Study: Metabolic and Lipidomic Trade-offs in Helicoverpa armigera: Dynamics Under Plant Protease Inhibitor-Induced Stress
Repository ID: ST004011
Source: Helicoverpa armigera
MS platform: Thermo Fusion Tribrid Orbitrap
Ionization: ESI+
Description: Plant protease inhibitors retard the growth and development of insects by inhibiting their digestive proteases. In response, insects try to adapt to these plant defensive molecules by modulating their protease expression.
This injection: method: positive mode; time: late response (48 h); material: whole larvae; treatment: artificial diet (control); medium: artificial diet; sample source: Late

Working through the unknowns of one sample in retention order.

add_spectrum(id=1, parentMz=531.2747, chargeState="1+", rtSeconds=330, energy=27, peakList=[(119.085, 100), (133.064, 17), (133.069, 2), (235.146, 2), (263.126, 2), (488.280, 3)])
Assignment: Formula candidates: C33H39O6+ 0.76. If right, neutral C33H38O6, [M+H]+. If C33H39O6+: assigned ions: 133.064 C9H9O+, 119.085 C9H11+.

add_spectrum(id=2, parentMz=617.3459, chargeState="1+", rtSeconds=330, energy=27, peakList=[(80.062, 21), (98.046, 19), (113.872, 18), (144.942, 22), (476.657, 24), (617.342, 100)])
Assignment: Best ion formula, uncertain: C33H54KO8+. This ion alone may not settle the call.

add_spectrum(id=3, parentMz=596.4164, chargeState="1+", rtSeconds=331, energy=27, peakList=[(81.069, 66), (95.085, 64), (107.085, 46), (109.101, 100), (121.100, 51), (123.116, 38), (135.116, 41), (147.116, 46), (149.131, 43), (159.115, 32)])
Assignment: Best ion formula, uncertain: C33H58NO8+. Confidence 0.67.
Peaks: 81.069 C6H9+; 95.085 C7H11+; 107.085 C8H11+; 109.101 C8H13+; 121.100 C9H13+; 123.116 C9H15+; 135.116 C10H15+; 147.116 C11H15+; 149.131 C11H17+; 159.115 C12H15+

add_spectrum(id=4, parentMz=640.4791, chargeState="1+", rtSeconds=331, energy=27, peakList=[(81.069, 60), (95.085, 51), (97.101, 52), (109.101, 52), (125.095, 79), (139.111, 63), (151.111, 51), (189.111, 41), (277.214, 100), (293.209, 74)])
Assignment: Best ion formula, uncertain: C36H66NO8+. Confidence 0.51.
Peaks: 81.069 C6H9+; 95.085 C7H11+; 97.101 C7H13+; 109.101 C8H13+; 125.095 C8H13O+; 139.111 C9H15O+; 151.111 C10H15O+; 189.111 C9H17O4+; 277.214 C18H29O2+; 293.209 C18H29O3+

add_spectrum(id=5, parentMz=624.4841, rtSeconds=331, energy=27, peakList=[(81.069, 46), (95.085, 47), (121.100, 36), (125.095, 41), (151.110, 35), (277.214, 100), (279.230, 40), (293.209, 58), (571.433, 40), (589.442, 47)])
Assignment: Best ion formula, uncertain: C36H66NO7+. A better scan would help confirm this. Confidence 0.90.
Peaks: 81.069 C6H9+; 95.085 C7H11+; 121.100 C9H13+; 125.095 C8H13O+; 151.110 C10H15O+; 277.214 C18H29O2+; 279.230 C18H31O2+; 293.209 C18H29O3+; 571.433 C36H59O5+ loss of 2 H2O + NH3; 589.442 C36H61O6+ loss of H2O + NH3

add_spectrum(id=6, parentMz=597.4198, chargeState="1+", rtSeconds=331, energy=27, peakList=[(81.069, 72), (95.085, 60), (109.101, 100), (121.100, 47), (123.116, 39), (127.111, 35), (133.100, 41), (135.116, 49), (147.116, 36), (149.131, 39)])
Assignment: Best ion formula, uncertain: C33H58NO8+. What was isolated is the M+1 isotope of that ion. Confidence 0.71.

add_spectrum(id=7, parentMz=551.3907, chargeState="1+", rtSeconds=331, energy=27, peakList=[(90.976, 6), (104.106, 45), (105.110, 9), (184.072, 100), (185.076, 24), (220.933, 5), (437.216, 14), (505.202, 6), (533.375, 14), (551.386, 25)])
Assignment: [M+H]+ of LPC 20:1, C28H56NO7P. What was isolated is the M+1 isotope of that ion. Confidence 0.93.

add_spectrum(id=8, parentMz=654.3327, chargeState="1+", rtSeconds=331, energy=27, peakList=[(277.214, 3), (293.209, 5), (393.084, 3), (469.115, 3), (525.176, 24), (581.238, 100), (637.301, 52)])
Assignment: Best ion formula, uncertain: C33H54NO8P2+. Confidence 0.58.
Chance of each structure for C33H50O8P2 [M+NH4]+: CC(C)(C)c1ccc(OP2(=O)OCC3(CO2)COP(=O)(Oc2ccc(C(C)(C)C)cc2C(C)(C)C)OC3)c(C(C)(C)C)c1, p=33%; other, p=67%
Peaks: 293.209 C18H29O3+; 525.176 C25H35O8P2+; 581.238 C29H43O8P2+ loss of C4H11N; 637.301 C33H51O8P2+ loss of NH3

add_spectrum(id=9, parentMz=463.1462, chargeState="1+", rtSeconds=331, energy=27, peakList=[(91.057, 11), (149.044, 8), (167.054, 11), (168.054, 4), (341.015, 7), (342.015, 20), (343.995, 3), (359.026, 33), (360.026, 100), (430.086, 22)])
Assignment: Reads as siloxane background ion. A better scan would help confirm this. Confidence 0.93.

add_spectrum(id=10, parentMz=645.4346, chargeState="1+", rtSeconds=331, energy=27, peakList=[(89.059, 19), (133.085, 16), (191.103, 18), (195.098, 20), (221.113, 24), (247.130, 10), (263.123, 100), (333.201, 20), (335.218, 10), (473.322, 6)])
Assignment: Best ion formula, uncertain: C36H62NaO8+. Confidence 0.59.
Peaks: 191.103 C10H16NaO2+; 195.098 C9H16NaO3+; 221.113 C11H18NaO3+; 247.130 C13H20NaO3+; 263.123 C13H20NaO4+; 333.201 C18H30NaO4+; 335.218 C18H32NaO4+

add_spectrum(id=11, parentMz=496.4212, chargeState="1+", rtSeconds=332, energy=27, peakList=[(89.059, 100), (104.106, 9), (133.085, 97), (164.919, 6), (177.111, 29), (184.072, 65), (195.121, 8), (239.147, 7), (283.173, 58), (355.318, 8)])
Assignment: Small ions: 133.085 C6H13O3+, 104.106 C5H14NO+, 89.059 C4H9O2+.

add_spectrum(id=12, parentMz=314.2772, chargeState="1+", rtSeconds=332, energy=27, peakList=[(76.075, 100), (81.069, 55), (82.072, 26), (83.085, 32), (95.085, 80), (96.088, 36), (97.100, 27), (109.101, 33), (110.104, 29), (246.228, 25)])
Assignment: Composition C19H37O3+; not identified further. What was isolated is the M+1 isotope of that ion.

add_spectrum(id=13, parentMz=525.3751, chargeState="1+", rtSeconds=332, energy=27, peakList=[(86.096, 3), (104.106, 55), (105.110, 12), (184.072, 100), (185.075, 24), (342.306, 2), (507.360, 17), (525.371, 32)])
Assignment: Composition C26H55NO7P+; not identified further. Likely class: Glycerophospholipids. What was isolated is the M+1 isotope of that ion. Confidence 0.98.

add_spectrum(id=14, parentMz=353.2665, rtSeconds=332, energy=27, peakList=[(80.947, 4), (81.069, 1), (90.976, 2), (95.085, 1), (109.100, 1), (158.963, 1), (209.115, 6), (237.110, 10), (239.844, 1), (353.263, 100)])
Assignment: Best ion formula, uncertain: C19H38NaO4+. A better scan would help confirm this.

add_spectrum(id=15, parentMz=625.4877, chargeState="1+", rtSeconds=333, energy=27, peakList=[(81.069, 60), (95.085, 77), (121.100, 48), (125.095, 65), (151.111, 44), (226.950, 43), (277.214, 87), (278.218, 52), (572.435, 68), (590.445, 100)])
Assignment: Likely formula C36H62O7 ([M+NH4]+, ion C36H66NO7+). What was isolated is the M+1 isotope of that ion. Confidence 0.83.

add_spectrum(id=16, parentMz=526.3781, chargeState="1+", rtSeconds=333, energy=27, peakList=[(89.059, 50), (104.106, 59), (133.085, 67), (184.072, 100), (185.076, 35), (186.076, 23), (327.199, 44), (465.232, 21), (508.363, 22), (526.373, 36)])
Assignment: Best ion formula, uncertain: C26H55NO7P+. What was isolated is the M+2 isotope of that ion. Confidence 0.83. The spectrum may be mixed.

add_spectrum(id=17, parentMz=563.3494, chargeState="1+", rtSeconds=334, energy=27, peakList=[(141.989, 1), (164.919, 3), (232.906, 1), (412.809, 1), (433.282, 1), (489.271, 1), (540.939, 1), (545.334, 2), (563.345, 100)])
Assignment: Composition C29H52N2NaO5S+; not identified further. This ion alone may not settle the call.

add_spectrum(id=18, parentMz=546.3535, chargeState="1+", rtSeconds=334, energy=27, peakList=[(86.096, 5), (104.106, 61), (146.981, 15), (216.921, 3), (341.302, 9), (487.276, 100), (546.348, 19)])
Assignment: Probably LPC 18:0, C26H54NO7P, as [M+Na]+. Confidence 0.70.
Peaks: 86.096 C5H12N+; 104.106 C5H14NO+; 146.981 C2H5NaO4P+; 341.302 C21H41O3+; 487.276 C23H45NaO7P+ loss of C3H9N; 546.348 C26H54NNaO7P+ precursor

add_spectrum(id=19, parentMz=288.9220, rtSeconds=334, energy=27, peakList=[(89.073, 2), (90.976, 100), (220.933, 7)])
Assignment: Reads as inorganic or metal-containing ion. Confidence 0.65.

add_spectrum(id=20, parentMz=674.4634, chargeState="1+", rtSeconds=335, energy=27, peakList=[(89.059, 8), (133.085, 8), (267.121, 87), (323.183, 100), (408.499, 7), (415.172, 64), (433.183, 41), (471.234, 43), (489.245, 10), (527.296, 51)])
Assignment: Best ion formula, uncertain: C39H64NO8+. Confidence 0.67.
Chance of each structure for C39H60O8 [M+NH4]+: CC(C)(C)c1cc(CCC(=O)OCC(CO)(CO)COC(=O)CCc2cc(C(C)(C)C)c(O)c(C(C)(C)C)c2)cc(C(C)(C)C)c1O, p=47%; other, p=53%
Peaks: 267.121 C14H19O5+; 323.183 C18H27O5+; 433.183 C23H29O8+; 489.245 C27H37O8+

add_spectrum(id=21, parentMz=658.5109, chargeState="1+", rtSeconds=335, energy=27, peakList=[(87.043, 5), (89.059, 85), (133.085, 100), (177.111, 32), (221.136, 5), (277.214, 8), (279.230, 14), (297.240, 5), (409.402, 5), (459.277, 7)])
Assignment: Likely formula C33H68O11 ([M+NH4]+, ion C33H72NO11+). Likely class: Organooxygen compounds. Confidence 0.76.
Chance of each structure for C33H68O11 [M+NH4]+: C13-Alcohol-10-ethoxylate, CCCCCCCCCCCCCOCCOCCOCCOCCOCCOCCOCCOCCOCCOCCO, p=23%; CCCCCCCCCCCC(C)OCCOCCOCCOCCOCCOCCOCCOCCOCCOCCO, p=20%; CC(C)CCCCCCCCCCOCCOCCOCCOCCOCCOCCOCCOCCOCCOCCO, p=5%; other, p=52%
Peaks: 87.043 C4H7O2+; 89.059 C4H9O2+; 133.085 C6H13O3+; 177.111 C8H17O4+; 221.136 C10H21O5+; 277.214 C18H29O2+; 279.230 C18H31O2+; 297.240 C18H33O3+; 459.277 C20H43O11+

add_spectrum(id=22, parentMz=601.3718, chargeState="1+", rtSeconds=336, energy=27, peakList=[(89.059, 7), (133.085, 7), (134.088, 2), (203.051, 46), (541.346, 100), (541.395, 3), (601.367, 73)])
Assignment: Likely formula C33H54O8 ([M+Na]+, ion C33H54NaO8+). Confidence 0.80.
Peaks: 203.051 C6H12NaO6+; 541.346 C31H50NaO6+ loss of C2H4O2; 601.367 C33H54NaO8+ precursor

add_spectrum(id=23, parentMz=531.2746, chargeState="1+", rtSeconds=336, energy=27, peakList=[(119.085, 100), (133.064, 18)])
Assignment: Formula candidates: C33H39O6+ 0.82. If right, neutral C33H38O6, [M+H]+. If C33H39O6+: peaks explained: 133.064 C9H9O+, 119.085 C9H11+.

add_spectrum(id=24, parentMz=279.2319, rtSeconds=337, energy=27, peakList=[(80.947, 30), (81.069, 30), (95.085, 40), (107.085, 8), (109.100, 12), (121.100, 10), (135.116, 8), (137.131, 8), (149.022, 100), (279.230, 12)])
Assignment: Composition C18H31O2+; not identified further. Some main peaks are unassigned, so the spectrum may be mixed.

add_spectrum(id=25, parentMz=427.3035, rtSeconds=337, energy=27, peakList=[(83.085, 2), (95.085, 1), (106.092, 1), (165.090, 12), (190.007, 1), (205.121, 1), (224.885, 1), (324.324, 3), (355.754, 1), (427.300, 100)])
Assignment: Small ions: 95.085 C7H11+, 83.085 C6H11+. Formula candidates: C22H44NaO6+ 0.11.

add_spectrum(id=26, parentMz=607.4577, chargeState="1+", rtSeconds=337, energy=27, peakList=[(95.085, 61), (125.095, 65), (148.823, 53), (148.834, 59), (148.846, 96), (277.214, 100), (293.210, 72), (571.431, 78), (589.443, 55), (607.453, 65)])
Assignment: Best ion formula, uncertain: C36H63O7+. Confidence 0.84.
Chance of each structure for C36H62O7 [M+H]+: Irpexan, CC(C)=CCCC(C)=CCCC(C)=CCCC(OC1OC(CO)C(O)C(O)C1O)C(C)(O)CCC=C(C)CCC=C(C)C, p=13%; CCCCCCCCCC=CCCC(O)C1CCC(C(O)CCCCCC(=O)CCCCC2CC(CC(C)=O)C(=O)O2)O1, p=6%; other, p=81%
Peaks: 95.085 C7H11+; 125.095 C8H13O+; 277.214 C18H29O2+; 293.210 C18H29O3+; 571.431 C36H59O5+ loss of 2 H2O; 589.443 C36H61O6+ loss of H2O; 607.453 C36H63O7+ precursor

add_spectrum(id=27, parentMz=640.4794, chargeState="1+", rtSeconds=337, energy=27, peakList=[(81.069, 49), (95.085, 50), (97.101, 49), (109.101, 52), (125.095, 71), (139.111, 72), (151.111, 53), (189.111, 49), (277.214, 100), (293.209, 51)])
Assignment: Best ion formula, uncertain: C36H66NO8+. Confidence 0.51.
Peaks: 81.069 C6H9+; 95.085 C7H11+; 97.101 C7H13+; 109.101 C8H13+; 125.095 C8H13O+; 139.111 C9H15O+; 151.111 C10H15O+; 189.111 C9H17O4+; 277.214 C18H29O2+; 293.209 C18H29O3+

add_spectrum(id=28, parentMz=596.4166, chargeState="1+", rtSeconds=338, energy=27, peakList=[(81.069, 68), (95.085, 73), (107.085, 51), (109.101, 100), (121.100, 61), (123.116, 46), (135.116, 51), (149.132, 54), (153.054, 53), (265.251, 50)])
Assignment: Best ion formula, uncertain: C33H58NO8+. Confidence 0.67.
Peaks: 81.069 C6H9+; 95.085 C7H11+; 107.085 C8H11+; 109.101 C8H13+; 121.100 C9H13+; 123.116 C9H15+; 135.116 C10H15+; 149.132 C11H17+; 153.054 C8H9O3+; 265.251 C18H33O+

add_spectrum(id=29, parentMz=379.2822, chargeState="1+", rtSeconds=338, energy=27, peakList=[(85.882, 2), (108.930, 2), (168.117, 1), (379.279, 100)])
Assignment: Composition C21H40NaO4+; not identified further. This ion alone may not settle the call.

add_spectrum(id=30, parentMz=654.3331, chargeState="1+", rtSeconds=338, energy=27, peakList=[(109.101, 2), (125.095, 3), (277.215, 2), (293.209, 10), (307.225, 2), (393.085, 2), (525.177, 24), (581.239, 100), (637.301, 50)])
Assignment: Best ion formula, uncertain: C33H54NO8P2+. Confidence 0.58.
Chance of each structure for C33H50O8P2 [M+NH4]+: CC(C)(C)c1ccc(OP2(=O)OCC3(CO2)COP(=O)(Oc2ccc(C(C)(C)C)cc2C(C)(C)C)OC3)c(C(C)(C)C)c1, p=33%; other, p=67%
Peaks: 293.209 C18H29O3+; 525.177 C25H35O8P2+; 581.239 C29H43O8P2+ loss of C4H11N; 637.301 C33H51O8P2+ loss of NH3

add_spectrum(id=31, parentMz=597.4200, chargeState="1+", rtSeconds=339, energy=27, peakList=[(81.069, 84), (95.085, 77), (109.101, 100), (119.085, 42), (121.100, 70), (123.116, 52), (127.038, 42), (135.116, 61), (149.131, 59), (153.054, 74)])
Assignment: Likely formula C33H54O8 ([M+NH4]+, ion C33H58NO8+). What was isolated is the M+1 isotope of that ion. Confidence 0.80.

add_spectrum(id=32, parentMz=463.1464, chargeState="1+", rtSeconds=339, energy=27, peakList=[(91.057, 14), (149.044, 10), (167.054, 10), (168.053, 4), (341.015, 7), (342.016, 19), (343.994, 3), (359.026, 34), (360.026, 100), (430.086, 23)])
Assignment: Reads as siloxane background ion. A better scan would help confirm this. Confidence 0.93.

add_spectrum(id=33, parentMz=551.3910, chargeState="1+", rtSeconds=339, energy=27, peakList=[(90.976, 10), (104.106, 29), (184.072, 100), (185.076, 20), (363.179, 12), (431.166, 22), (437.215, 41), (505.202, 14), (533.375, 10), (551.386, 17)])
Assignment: [M+H]+ of LPC 20:1, C28H56NO7P. What was isolated is the M+1 isotope of that ion. Confidence 0.93.

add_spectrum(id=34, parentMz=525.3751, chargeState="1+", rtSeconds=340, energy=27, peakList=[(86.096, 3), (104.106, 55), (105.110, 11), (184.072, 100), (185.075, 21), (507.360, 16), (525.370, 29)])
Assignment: Composition C26H55NO7P+; not identified further. Likely class: Glycerophospholipids. What was isolated is the M+1 isotope of that ion. Confidence 0.98.
